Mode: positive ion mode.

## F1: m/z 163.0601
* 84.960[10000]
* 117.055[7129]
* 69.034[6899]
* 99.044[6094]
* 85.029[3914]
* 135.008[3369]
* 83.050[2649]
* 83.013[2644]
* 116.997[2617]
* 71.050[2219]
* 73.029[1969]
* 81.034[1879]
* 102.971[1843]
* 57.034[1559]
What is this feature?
The ion is C6H11O5+. (p = 1.00). RT 1.3 min.
Peak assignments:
  117.055: C5H9O3+
  99.044: C5H7O2+
  85.029: C4H5O2+
  83.050: C5H7O+
  83.013: C4H3O2+
  81.034: C5H5O+
  73.029: C3H5O2+
  71.050: C4H7O+
  69.034: C4H5O+
  57.034: C3H5O+

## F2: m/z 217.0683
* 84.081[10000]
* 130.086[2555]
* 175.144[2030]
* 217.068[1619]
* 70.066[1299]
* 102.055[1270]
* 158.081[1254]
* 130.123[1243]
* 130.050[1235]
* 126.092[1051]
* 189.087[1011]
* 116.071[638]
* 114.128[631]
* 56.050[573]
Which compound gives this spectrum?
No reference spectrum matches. Formula: undetermined. RT 1.3 min.

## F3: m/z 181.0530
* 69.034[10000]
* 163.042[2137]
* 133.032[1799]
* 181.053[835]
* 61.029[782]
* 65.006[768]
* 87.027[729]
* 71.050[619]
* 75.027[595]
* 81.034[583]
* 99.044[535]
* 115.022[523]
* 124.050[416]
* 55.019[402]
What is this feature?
C6H13O4S+; most likely C6H12O4S as [M+H]+. No structure assigned. (p = 0.86). RT 1.3 min.
Ranked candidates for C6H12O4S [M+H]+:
  C[S+]([O-])C=CC(O)C(O)CO (in silico) (0.07)
  5-(hydroxymethyl)-3-methylsulfanyloxolane-2,4-diol, CSC1C(O)OC(CO)C1O (0.04)
  2-(hydroxymethyl)-4-methylsulfanyloxolane-3,4-diol, CSC1(O)COC(CO)C1O (0.03)
  not listed (0.86)
Peak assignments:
  181.053: C6H13O4S+ (precursor)
  163.042: C6H11O3S+
  133.032: C5H9O2S+
  115.022: C5H7OS+
  99.044: C5H7O2+
  87.027: C4H7S+
  81.034: C5H5O+
  75.027: C3H7S+
  71.050: C4H7O+
  69.034: C4H5O+
  65.006: CH5OS+
  61.029: C2H5O2+
  55.019: C3H3O+

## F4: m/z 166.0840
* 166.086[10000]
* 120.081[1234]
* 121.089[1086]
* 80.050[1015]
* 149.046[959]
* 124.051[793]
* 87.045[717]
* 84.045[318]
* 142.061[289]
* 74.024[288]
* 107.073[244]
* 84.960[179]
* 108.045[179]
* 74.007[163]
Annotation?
Best ion formula, uncertain: C9H12NO2+. (p = 0.79). RT 1.3 min.
Peak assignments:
  166.086: C9H12NO2+ (precursor)
  121.089: C8H11N+•
  120.081: C8H10N+
  108.045: C6H6NO+
  107.073: C7H9N+•
  87.045: C4H7O2+
  84.045: C4H6NO+
  80.050: C5H6N+
  74.024: C2H4NO2+

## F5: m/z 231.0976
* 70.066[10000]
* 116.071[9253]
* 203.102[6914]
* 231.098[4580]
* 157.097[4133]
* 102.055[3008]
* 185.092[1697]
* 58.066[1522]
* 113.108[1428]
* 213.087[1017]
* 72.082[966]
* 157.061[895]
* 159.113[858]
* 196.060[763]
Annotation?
C9H15N2O5+; most likely C9H14N2O5 as [M+H]+. No structure assigned. Class: Carboxylic acids and derivatives. (p = 0.85). RT 1.3 min.
Peak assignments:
  231.098: C9H15N2O5+ (precursor)
  203.102: C8H15N2O4+
  196.060: C9H10NO4+
  185.092: C8H13N2O3+
  159.113: C7H15N2O2+
  157.097: C7H13N2O2+
  157.061: C6H9N2O3+
  116.071: C5H10NO2+
  113.108: C6H13N2+
  102.055: C4H8NO2+
  72.082: C4H10N+
  70.066: C4H8N+
  58.066: C3H8N+

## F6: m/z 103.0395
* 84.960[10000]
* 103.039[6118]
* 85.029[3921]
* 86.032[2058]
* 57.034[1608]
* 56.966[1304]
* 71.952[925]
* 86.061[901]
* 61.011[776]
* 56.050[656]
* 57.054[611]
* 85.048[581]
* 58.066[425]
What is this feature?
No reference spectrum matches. Formula: undetermined. Losses from the precursor: H2O to 85.029, CH2O2 to 57.034. Fragments with one fitting formula: 85.029 C4H5O2+. RT 1.3 min.

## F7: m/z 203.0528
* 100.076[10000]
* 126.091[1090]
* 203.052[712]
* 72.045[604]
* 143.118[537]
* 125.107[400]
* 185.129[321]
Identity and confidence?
Best ion formula, uncertain: C6H12NaO6+. Much of the strong signal is not assigned to this ion. RT 1.3 min.

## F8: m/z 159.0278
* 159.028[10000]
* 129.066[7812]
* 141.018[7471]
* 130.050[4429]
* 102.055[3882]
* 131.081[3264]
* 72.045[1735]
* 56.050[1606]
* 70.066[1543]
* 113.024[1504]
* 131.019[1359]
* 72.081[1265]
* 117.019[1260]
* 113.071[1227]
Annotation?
Best ion formula, uncertain: C5H4N4NaO+. This ion alone may not settle the call. RT 1.3 min.

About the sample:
Source: Homo sapiens
Study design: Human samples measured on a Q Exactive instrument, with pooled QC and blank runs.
Method: Q Exactive
Data set: data grenoble-08-06-2020-blabla
